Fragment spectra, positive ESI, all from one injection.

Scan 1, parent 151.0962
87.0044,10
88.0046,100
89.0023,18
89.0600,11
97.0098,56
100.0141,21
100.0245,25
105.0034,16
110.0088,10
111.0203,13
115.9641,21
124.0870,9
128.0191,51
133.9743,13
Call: Ion formula probably C6H15O4+. Possibly formed in the source. Some main peaks are unassigned, so the spectrum may be mixed. Retention time: 380 s.

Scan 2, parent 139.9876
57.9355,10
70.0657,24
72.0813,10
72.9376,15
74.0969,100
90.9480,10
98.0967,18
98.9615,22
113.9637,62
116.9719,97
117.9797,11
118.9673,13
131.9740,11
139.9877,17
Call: Likely inorganic or metal-containing ion. A better scan would help confirm this. Confidence 0.78. Retention time: 389 s.

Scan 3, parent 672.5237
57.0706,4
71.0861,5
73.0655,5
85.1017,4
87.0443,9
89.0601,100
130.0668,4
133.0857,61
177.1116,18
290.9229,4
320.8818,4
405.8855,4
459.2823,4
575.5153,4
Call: C34H74NO11+; most likely C34H70O11 as [M+NH4]+. No structure assigned. Likely class: Organooxygen compounds. Confidence 0.89. Retention time: 386 s.
Peak formulas, by exact mass: 57.0706 = C4H9+; 71.0861 = C5H11+; 73.0655 = C4H9O+; 87.0443 = C4H7O2+; 89.0601 = C4H9O2+; 133.0857 = C6H13O3+; 177.1116 = C8H17O4+
Candidates for C34H70O11 [M+NH4]+, with the chance of each: CCCCCCCCCCCCCCOCCOCCOCCOCCOCCOCCOCCOCCOCCOCCO, p=0.28; CCCCCCCCCCCCC(C)OCCOCCOCCOCCOCCOCCOCCOCCOCCOCCO (in silico), p=0.05; none of these, p=0.67

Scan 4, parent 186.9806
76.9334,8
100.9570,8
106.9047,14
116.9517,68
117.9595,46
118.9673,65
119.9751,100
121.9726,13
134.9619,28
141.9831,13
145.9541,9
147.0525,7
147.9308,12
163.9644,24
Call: Likely inorganic or metal-containing ion. Confidence 0.80. Retention time: 389 s.

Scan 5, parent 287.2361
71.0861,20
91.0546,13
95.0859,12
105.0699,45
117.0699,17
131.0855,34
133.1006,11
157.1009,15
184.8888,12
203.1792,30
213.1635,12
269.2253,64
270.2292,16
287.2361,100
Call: Ion formula C20H31O+; adduct and structure open. Confidence 1.00. Retention time: 396 s.
Peak formulas, by exact mass: 71.0861 = C5H11+; 91.0546 = C7H7+ (C13H24O lost); 95.0859 = C7H11+ (C13H20O lost); 105.0699 = C8H9+ (C12H22O lost); 117.0699 = C9H9+ (C11H22O lost); 131.0855 = C10H11+ (C10H20O lost); 133.1006 = C10H13+ (C10H18O lost); 157.1009 = C12H13+ (C8H18O lost); 203.1792 = C15H23+ (C5H8O lost); 213.1635 = C16H21+ (C4H10O lost); 287.2361 = C20H31O+ (precursor)

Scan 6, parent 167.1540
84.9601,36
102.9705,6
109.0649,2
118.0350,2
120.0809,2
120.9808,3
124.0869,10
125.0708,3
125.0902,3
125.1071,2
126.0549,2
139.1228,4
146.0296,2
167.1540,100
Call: Likely inorganic or metal-containing ion. A better scan would help confirm this. Confidence 0.78. Retention time: 393 s.

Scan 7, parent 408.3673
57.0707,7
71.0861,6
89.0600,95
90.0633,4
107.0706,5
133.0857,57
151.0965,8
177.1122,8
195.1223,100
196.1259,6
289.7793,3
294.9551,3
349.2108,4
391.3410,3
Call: Tentatively 2-[2-[2-(2-tetradecoxyethoxy)ethoxy]ethoxy]ethanol, CCCCCCCCCCCCCCOCCOCCOCCOCCO or a related isomer (C22H46O5, [M+NH4]+). Likely class: Organooxygen compounds. Confidence 0.63. Retention time: 395 s.
Peak formulas, by exact mass: 57.0707 = C4H9+; 71.0861 = C5H11+; 107.0706 = C4H11O3+; 151.0965 = C6H15O4+; 195.1223 = C8H19O5+
Candidates for C22H46O5 [M+NH4]+, with the chance of each: 2-[2-[2-(2-tetradecoxyethoxy)ethoxy]ethoxy]ethanol, CCCCCCCCCCCCCCOCCOCCOCCOCCO, p=0.63; none of these, p=0.37

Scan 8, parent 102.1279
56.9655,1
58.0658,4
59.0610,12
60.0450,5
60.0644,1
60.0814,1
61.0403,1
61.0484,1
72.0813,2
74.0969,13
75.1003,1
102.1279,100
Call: Likely Triethylamine, CCN(CC)CC (C6H15N, [M+H]+). Likely class: Organonitrogen compounds. Confidence 0.80. Retention time: 398 s.
Peak formulas, by exact mass: 58.0658 = C3H8N+ (C3H8 lost); 60.0814 = C3H10N+ (C3H6 lost); 72.0813 = C4H10N+ (C2H6 lost); 74.0969 = C4H12N+ (C2H4 lost); 102.1279 = C6H16N+ (precursor)
Candidates for C6H15N [M+H]+, with the chance of each: Triethylamine, CCN(CC)CC, p=0.80; none of these, p=0.20

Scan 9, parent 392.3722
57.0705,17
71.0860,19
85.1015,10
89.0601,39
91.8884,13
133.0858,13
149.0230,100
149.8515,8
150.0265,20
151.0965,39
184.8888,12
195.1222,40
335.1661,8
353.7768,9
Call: Ion formula probably C22H50NO4+. Retention time: 399 s.

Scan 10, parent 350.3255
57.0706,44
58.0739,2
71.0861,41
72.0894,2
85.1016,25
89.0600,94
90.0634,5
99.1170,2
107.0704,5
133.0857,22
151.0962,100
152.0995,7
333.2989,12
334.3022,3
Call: Tentatively 2-[2-(2-tridecoxyethoxy)ethoxy]ethanol, CCCCCCCCCCCCCOCCOCCOCCO or a related isomer (C19H40O4, [M+NH4]+). Likely class: Organooxygen compounds. Confidence 0.59. Retention time: 372 s.
Peak formulas, by exact mass: 57.0706 = C4H9+; 71.0861 = C5H11+; 85.1016 = C6H13+; 107.0704 = C4H11O3+; 151.0962 = C6H15O4+ (C13H29N lost)
Candidates for C19H40O4 [M+NH4]+, with the chance of each: 2-[2-(2-tridecoxyethoxy)ethoxy]ethanol, CCCCCCCCCCCCCOCCOCCOCCO, p=0.59; 2-[2-[2-(11-methyldodecoxy)ethoxy]ethoxy]ethanol, CC(C)CCCCCCCCCCOCCOCCOCCO, p=0.07; none of these, p=0.34

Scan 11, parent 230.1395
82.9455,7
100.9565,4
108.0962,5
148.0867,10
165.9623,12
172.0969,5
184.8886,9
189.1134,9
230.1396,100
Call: Ion formula probably C12H16N5+. A better scan would help confirm this. Retention time: 376 s.

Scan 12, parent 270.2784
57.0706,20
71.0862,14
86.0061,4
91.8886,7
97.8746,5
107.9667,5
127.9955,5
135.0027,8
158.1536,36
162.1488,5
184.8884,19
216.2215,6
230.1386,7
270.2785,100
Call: Ion formula C17H36NO+; adduct and structure open. A better scan would help confirm this. Retention time: 399 s.

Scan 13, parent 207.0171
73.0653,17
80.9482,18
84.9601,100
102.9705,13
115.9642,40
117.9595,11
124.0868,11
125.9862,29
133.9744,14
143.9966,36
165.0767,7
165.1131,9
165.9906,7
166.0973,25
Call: Likely inorganic or metal-containing ion. Confidence 0.80. Retention time: 383 s.

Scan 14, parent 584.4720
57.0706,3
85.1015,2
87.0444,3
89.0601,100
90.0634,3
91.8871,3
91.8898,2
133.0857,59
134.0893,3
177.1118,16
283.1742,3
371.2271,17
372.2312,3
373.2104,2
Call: Tentatively CCCCCCCCCCCCCCOCCOCCOCCOCCOCCOCCOCCOCCO or a related isomer (C30H62O9, [M+NH4]+). Likely class: Organooxygen compounds. Confidence 0.59. Retention time: 390 s.
Peak formulas, by exact mass: 89.0601 = C4H9O2+; 133.0857 = C6H13O3+; 177.1118 = C8H17O4+; 371.2271 = C16H35O9+
Candidates for C30H62O9 [M+NH4]+, with the chance of each: CCCCCCCCCCCCCCOCCOCCOCCOCCOCCOCCOCCOCCO, p=0.59; none of these, p=0.41

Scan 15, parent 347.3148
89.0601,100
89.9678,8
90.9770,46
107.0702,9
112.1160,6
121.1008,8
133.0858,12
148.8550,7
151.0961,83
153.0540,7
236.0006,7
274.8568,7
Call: [M+H]+ of C20H42O4; probably 2-[2-(2-tetradecoxyethoxy)ethoxy]ethanol, CCCCCCCCCCCCCCOCCOCCOCCO or a near isomer. Likely class: Organooxygen compounds. Confidence 0.72. Retention time: 398 s.
Peak formulas, by exact mass: 107.0702 = C4H11O3+; 121.1008 = C9H13+; 151.0961 = C6H15O4+ (C14H28 lost)
Candidates for C20H42O4 [M+H]+, with the chance of each: 2-[2-(2-tetradecoxyethoxy)ethoxy]ethanol, CCCCCCCCCCCCCCOCCOCCOCCO, p=0.72; none of these, p=0.28

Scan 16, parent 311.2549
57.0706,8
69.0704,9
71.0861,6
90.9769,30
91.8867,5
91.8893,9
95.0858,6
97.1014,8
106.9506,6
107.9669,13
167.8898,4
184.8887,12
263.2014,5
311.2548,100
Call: Ion formula C17H36NaO3+; adduct and structure open. Another ion of the same compound would help confirm this. Retention time: 388 s.

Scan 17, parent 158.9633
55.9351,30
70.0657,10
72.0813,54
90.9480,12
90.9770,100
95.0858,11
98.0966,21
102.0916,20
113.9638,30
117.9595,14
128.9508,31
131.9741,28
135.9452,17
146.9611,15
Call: Likely inorganic or metal-containing ion. Confidence 0.80. Retention time: 377 s.

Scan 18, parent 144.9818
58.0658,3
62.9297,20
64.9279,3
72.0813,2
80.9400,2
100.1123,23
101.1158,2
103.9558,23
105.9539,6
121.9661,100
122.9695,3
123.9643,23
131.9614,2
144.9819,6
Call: Likely inorganic or metal-containing ion. Confidence 0.80. Retention time: 377 s.

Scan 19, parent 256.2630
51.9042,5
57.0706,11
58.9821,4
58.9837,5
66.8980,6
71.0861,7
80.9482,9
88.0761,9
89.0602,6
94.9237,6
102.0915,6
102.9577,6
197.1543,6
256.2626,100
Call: C16H34NO+; most likely C16H33NO as [M+H]+. No structure assigned. Retention time: 398 s.

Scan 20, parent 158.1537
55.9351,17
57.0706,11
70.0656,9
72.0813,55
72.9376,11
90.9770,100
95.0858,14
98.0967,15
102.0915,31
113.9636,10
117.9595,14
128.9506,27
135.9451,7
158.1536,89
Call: C9H20NO+; most likely C9H19NO as [M+H]+. No structure assigned. Retention time: 389 s.

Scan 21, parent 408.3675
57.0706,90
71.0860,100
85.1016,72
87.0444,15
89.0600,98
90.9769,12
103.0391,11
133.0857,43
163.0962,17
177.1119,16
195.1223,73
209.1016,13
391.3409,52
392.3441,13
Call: Tentatively 2-[2-[2-(2-tetradecoxyethoxy)ethoxy]ethoxy]ethanol, CCCCCCCCCCCCCCOCCOCCOCCOCCO or a related isomer (C22H46O5, [M+NH4]+). Likely class: Organooxygen compounds. Confidence 0.52. Retention time: 373 s.
Peak formulas, by exact mass: 57.0706 = C4H9+; 71.0860 = C5H11+; 85.1016 = C6H13+; 87.0444 = C4H7O2+; 103.0391 = C4H7O3+; 163.0962 = C7H15O4+; 195.1223 = C8H19O5+; 391.3409 = C22H47O5+ (NH3 lost)
Candidates for C22H46O5 [M+NH4]+, with the chance of each: 2-[2-[2-(2-tetradecoxyethoxy)ethoxy]ethoxy]ethanol, CCCCCCCCCCCCCCOCCOCCOCCOCCO, p=0.20; none of these, p=0.80

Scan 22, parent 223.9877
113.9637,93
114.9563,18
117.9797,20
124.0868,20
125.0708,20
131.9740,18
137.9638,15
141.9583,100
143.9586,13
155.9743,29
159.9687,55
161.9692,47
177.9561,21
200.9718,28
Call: Likely inorganic or metal-containing ion. Confidence 0.80. Retention time: 376 s.

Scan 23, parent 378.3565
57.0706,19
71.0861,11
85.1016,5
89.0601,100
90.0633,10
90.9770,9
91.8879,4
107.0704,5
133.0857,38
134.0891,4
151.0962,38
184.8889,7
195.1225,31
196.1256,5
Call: Ion formula probably C21H48NO4+. Confidence 0.62. Retention time: 379 s.
Peak formulas, by exact mass: 57.0706 = C4H9+; 71.0861 = C5H11+; 85.1016 = C6H13+; 107.0704 = C4H11O3+; 151.0962 = C6H15O4+
Candidates for C21H44O4 [M+NH4]+, with the chance of each: 2-[2-(2-pentadecoxyethoxy)ethoxy]ethanol, CCCCCCCCCCCCCCCOCCOCCOCCO, p=0.47; none of these, p=0.53

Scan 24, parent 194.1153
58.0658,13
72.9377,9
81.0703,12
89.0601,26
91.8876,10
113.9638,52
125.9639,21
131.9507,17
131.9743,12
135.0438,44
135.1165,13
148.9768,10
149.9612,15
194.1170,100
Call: Fragments with one fitting formula: 135.1165 C10H15+, 89.0601 C4H9O2+, 81.0703 C6H9+. Commonly read as 89.0601 (polyethylene glycol unit), though other structures fit. Retention time: 395 s.

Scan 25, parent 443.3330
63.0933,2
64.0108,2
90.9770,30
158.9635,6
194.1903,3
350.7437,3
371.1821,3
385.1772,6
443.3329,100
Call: Ion formula C23H48NaO6+; adduct and structure open. Another ion of the same compound would help confirm this. Retention time: 375 s.

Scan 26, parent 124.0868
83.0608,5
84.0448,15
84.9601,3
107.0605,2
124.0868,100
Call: Ion formula probably C6H10N3+. Retention time: 376 s.

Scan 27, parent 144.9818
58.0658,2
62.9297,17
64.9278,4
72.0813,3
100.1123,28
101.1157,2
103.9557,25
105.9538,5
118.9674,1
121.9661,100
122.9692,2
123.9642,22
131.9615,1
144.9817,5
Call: Likely inorganic or metal-containing ion. Confidence 0.80. Retention time: 400 s.

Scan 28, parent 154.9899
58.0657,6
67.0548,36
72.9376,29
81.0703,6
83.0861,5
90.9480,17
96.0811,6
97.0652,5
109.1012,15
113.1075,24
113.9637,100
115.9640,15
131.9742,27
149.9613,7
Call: Likely iron adduct ion: FeC4H7N2O+. Confidence 0.94. Retention time: 385 s.

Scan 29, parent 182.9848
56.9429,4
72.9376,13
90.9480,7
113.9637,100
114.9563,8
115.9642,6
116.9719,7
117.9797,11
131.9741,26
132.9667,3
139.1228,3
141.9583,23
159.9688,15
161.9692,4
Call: Likely inorganic or metal-containing ion. Confidence 0.80. Retention time: 378 s.

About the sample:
Sample origin: Homo sapiens
Acquired on: Q Exactive
Study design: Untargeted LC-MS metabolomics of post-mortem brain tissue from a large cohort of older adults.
Material: brain tissue
Data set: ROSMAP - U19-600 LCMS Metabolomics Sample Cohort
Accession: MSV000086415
